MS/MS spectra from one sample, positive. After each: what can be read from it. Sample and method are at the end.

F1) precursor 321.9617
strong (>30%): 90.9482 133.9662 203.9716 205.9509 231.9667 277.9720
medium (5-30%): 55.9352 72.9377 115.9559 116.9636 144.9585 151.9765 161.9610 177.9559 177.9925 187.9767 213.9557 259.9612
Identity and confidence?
Reads as inorganic or metal-containing ion.

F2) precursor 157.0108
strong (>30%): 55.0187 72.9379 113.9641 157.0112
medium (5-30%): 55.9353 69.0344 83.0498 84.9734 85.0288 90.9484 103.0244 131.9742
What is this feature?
Reads as inorganic or metal-containing ion.

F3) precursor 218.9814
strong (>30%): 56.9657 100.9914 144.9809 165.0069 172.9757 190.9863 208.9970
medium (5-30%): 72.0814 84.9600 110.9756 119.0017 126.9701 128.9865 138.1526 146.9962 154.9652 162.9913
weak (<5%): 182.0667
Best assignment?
Reads as inorganic or metal-containing ion.

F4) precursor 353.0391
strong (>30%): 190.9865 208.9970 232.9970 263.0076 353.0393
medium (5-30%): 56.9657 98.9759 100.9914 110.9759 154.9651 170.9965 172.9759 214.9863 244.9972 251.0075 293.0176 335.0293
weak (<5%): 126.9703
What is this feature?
Reads as metal adduct ion.

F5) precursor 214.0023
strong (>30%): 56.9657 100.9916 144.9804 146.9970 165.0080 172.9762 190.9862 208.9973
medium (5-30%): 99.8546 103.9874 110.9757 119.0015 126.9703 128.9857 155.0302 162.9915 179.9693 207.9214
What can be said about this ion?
Likely calcium adduct ion: CaC6H8NO5+.

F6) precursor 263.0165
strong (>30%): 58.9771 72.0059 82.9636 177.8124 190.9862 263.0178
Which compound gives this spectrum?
Reads as inorganic or metal-containing ion.

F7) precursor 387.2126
strong (>30%): 121.0651 [C8H9O+] 180.1020 [C10H14NO2+]
medium (5-30%): 138.0915 [C8H12NO+]
Which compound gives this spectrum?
Likely formula C18H27NO7 ([M+NH4]+, ion C18H31N2O7+).

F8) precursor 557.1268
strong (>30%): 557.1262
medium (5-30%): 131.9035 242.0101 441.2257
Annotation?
Ion formula C22H30KO14+; adduct and structure open. Another ion of the same compound would help confirm this.

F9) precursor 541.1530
strong (>30%): 347.0952 [C12H20NaO10+] 541.1544 [C22H30NaO14+ precursor]
medium (5-30%): 189.1520 218.0171 259.0809 [C11H15O7+] 458.0875
Identity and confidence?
Likely formula C22H30O14 ([M+Na]+, ion C22H30NaO14+).
Candidates for C22H30O14 [M+Na]+, with the chance of each: 6'-O-beta-D-Glucosylgentiopicroside, C=CC1C2=CCOC(=O)C2=COC1OC1OC(COC2OC(CO)C(O)C(O)C2O)C(O)C(O)C1O 0.38; 4'-O-Glucopyranosylgentiopicroside, C=CC1C2=CCOC(=O)C2=COC1OC1OC(CO)C(OC2OC(CO)C(O)C(O)C2O)C(O)C1O 0.06; C=CC1C2=CCOC(=O)C2=COC1OC1OC(CO)C(O)C(OC2OC(CO)C(O)C(O)C2O)C1O 0.05; none of these 0.51

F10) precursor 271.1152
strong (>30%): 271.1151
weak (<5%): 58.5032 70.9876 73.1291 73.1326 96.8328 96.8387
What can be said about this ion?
Ion formula C11H20NaO6+; adduct and structure open. Another ion of the same compound would help confirm this.

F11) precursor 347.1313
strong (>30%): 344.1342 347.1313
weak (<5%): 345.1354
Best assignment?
Ion formula C13H24NaO9+; adduct and structure open. A better scan would help confirm this.

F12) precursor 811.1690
strong (>30%): 163.0389 [C9H7O3+] 232.0363 [C12H8O5+•] 347.0737 [C15H16NaO8+] 365.7870 509.1271 [C21H26NaO13+] 512.5313
medium (5-30%): 69.9614 464.3229
What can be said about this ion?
Likely formula C36H36O20 ([M+Na]+, ion C36H36NaO20+). Likely class: Flavonoids.
Candidates for C36H36O20 [M+Na]+, with the chance of each: O=C(C=Cc1ccc(O)c(O)c1)OCC1OC(Oc2cc(-c3oc4cc(O)cc(O)c4c(=O)c3OC3OC(CO)C(O)C(O)C3O)ccc2O)C(O)C(O)C1O 0.11; Madreselvin B, O=C(C=Cc1ccc(O)c(O)c1)OCC1OC(OCC2OC(Oc3c(-c4ccc(O)c(O)c4)oc4cc(O)cc(O)c4c3=O)C(O)C(O)C2O)C(O)C(O)C1O 0.03; none of these 0.86

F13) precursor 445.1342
strong (>30%): 177.0546 [C10H9O3+]
medium (5-30%): 145.0282 [C9H5O2+]
weak (<5%): 393.2399
Best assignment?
[M+H]+ of C19H24O12; probably COc1cc(C=CC(=O)OCC(O)COC2OC(C(=O)O)C(O)C(O)C2O)ccc1O or a near isomer.
Candidates for C19H24O12 [M+H]+, with the chance of each: COc1cc(C=CC(=O)OCC(O)COC2OC(C(=O)O)C(O)C(O)C2O)ccc1O 0.12; none of these 0.88

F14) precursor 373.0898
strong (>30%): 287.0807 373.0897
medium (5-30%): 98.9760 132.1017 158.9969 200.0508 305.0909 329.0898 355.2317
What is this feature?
Ion formula C14H22KO9+; adduct and structure open. Another ion of the same compound would help confirm this. Some main peaks are unassigned, so the spectrum may be mixed.

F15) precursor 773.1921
strong (>30%): 163.0391 [C9H7O3+] 287.0552 [C15H11O6+] 325.0919 [C15H17O8+]
medium (5-30%): 145.0286 [C9H5O2+] 307.0816 [C15H15O7+]
weak (<5%): 69.0342 [C4H5O+]
Annotation?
Tentatively O=C(C=Cc1ccc(O)c(O)c1)OCC1OC(Oc2c(-c3ccc(O)cc3)oc3cc(OC4OC(CO)C(O)C(O)C4O)cc(O)c3c2=O)C(O)C(O)C1O or a related isomer (C36H36O19, [M+H]+). Likely class: Flavonoids.
Candidates for C36H36O19 [M+H]+, with the chance of each: O=C(C=Cc1ccc(O)c(O)c1)OCC1OC(Oc2c(-c3ccc(O)cc3)oc3cc(OC4OC(CO)C(O)C(O)C4O)cc(O)c3c2=O)C(O)C(O)C1O 0.09; O=C(C=Cc1ccc(O)c(O)c1)OCC1OC(Oc2cc(O)c3c(=O)c(OC4OC(CO)C(O)C(O)C4O)c(-c4ccc(O)cc4)oc3c2)C(O)C(O)C1O (in silico) 0.03; none of these 0.88

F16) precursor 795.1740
strong (>30%): 163.0390 [C9H7O3+] 185.0423 [C6H10NaO5+] 347.0735 509.1255 [C30H21O8+] 795.1761 [C36H36NaO19+ precursor]
medium (5-30%): 91.9971 124.9059 145.0286 [C9H5O2+] 195.7657 198.9997 283.0351 290.2818 308.0301 [C15H9NaO6+•] 384.1955
Which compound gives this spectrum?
Tentative composition C36H36NaO19+.

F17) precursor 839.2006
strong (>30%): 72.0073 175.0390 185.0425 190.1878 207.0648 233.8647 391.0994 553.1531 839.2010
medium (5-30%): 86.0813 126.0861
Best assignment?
Tentative composition C38H40NaO20+.

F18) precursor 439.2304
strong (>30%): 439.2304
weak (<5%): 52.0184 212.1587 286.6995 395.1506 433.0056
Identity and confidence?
Ion formula C21H36NaO8+; adduct and structure open. Another ion of the same compound would help confirm this.

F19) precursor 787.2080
strong (>30%): 177.0548 [C10H9O3+] 287.0551 [C15H11O6+] 339.1078 [C16H19O8+]
medium (5-30%): 145.0285 [C9H5O2+] 321.0970 [C16H17O7+]
weak (<5%): 69.0342 [C4H5O+]
What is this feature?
Tentatively COc1cc(C=CC(=O)OCC2OC(Oc3c(-c4ccc(O)cc4)oc4cc(OC5OC(CO)C(O)C(O)C5O)cc(O)c4c3=O)C(O)C(O)C2O)ccc1O or a related isomer (C37H38O19, [M+H]+). Likely class: Flavonoids.
Candidates for C37H38O19 [M+H]+, with the chance of each: COc1cc(C=CC(=O)OCC2OC(OC3C(Oc4c(-c5ccc(O)cc5)oc5cc(O)cc(O)c5c4=O)OC(CO)C(O)C3O)C(O)C(O)C2O)ccc1O 0.09; COc1cc(C=CC(=O)OCC2OC(Oc3c(-c4ccc(O)cc4)oc4cc(OC5OC(CO)C(O)C(O)C5O)cc(O)c4c3=O)C(O)C(O)C2O)ccc1O 0.05; COc1cc(C=CC(=O)OC2C(Oc3cc(O)c4c(=O)c(OC5OC(CO)C(O)C(O)C5O)c(-c5ccc(O)cc5)oc4c3)OC(CO)C(O)C2O)ccc1O 0.05; Allivictoside F, COc1cc(C=CC(=O)OC2C(Oc3c(-c4ccc(O)cc4)oc4cc(OC5OC(CO)C(O)C(O)C5O)cc(O)c4c3=O)OC(CO)C(O)C2O)ccc1O 0.04; none of these 0.77

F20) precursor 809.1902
strong (>30%): 177.0544 [C10H9O3+] 361.0861 [C25H13O3+] 523.1389 809.1849 [C37H38NaO19+ precursor]
medium (5-30%): 297.7699 631.9041
What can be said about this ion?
Likely formula C37H38O19 ([M+Na]+, ion C37H38NaO19+). Likely class: Flavonoids.
Candidates for C37H38O19 [M+Na]+, with the chance of each: COc1cc(C=CC(=O)OCC2OC(Oc3c(-c4ccc(O)cc4)oc4cc(OC5OC(CO)C(O)C(O)C5O)cc(O)c4c3=O)C(O)C(O)C2O)ccc1O 0.27; COc1cc(C=CC(=O)OC2C(OC3C(CO)OC(Oc4c(-c5ccc(O)cc5)oc5cc(O)cc(O)c5c4=O)C(O)C3O)OC(CO)C(O)C2O)ccc1O 0.08; COc1cc(C=CC(=O)OCC2OC(OC3C(Oc4c(-c5ccc(O)cc5)oc5cc(O)cc(O)c5c4=O)OC(CO)C(O)C3O)C(O)C(O)C2O)ccc1O 0.06; COc1cc(C=CC(=O)OC2C(Oc3c(-c4ccc(O)cc4)oc4cc(O)cc(O)c4c3=O)OC(CO)C(O)C2OC2OC(CO)C(O)C(O)C2O)ccc1O 0.05; COc1cc(C=CC(=O)OC2C(OCC3OC(Oc4c(-c5ccc(O)cc5)oc5cc(O)cc(O)c5c4=O)C(O)C(O)C3O)OC(CO)C(O)C2O)ccc1O 0.04; none of these 0.50

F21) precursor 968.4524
strong (>30%): 111.0808 [C7H11O+] 141.1275 [C9H17O+] 207.1168 [C16H15+] 407.2943 [C28H39O2+] 425.3054 [C28H41O3+] 443.3158 [C28H43O4+]
medium (5-30%): 85.0291 [C4H5O2+] 123.1172 [C9H15+] 181.1014 [C14H13+] 195.1171 [C15H15+] 221.1325 [C17H17+] 225.1267 266.1651 379.2989 381.2787 [C26H37O2+] 389.2841 [C28H37O+] 573.2851 591.2966
Annotation?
Tentative composition C44H74NO20S+.

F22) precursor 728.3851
strong (>30%): 209.0960 [C15H13O+] 227.1063 [C15H15O2+] 427.2847 [C27H39O4+]
medium (5-30%): 57.0707 [C4H9+] 95.0862 [C7H11+] 123.1168 [C9H15+] 141.1272 [C9H17O+] 207.1171 [C16H15+] 209.1330 [C16H17+] 223.1110 249.1267 267.1378 [C18H19O2+] 269.1553 271.1701 [C18H23O2+] 309.1861 [C21H25O2+] 391.2619 409.2747 [C27H37O3+] 445.2927
Best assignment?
Tentative composition C36H58NO14+.

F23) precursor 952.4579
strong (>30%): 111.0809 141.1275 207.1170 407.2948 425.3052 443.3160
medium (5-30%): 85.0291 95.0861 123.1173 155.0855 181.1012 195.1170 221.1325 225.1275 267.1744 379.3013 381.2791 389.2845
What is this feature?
Small ions: 155.0855 C12H11+, 141.1275 C9H17O+, 123.1173 C9H15+, 111.0809 C7H11O+, 95.0861 C7H11+.

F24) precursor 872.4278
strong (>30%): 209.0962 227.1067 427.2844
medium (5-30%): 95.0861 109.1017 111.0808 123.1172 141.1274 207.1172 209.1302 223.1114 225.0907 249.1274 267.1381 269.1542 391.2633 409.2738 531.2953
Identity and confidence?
Small ions: 141.1274 C9H17O+, 123.1172 C9H15+, 111.0808 C7H11O+, 109.1017 C8H13+, 95.0861 C7H11+.

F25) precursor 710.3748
strong (>30%): 209.0963 [C15H13O+] 227.1068 [C15H15O2+] 427.2847 [C27H39O4+]
medium (5-30%): 57.0709 [C4H9+] 85.0292 [C4H5O2+] 95.0862 [C7H11+] 109.0285 [C6H5O2+] 113.0966 [C7H13O+] 127.0394 [C6H7O3+] 141.1277 [C9H17O+] 207.1170 [C16H15+] 209.1327 [C16H17+] 223.1122 [C16H15O+] 249.1277 [C18H17O+] 267.1387 [C18H19O2+] 269.1539 [C18H21O2+] 391.2640 [C27H35O2+] 409.2735 [C27H37O3+]
What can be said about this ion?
Tentative composition C36H56NO13+.
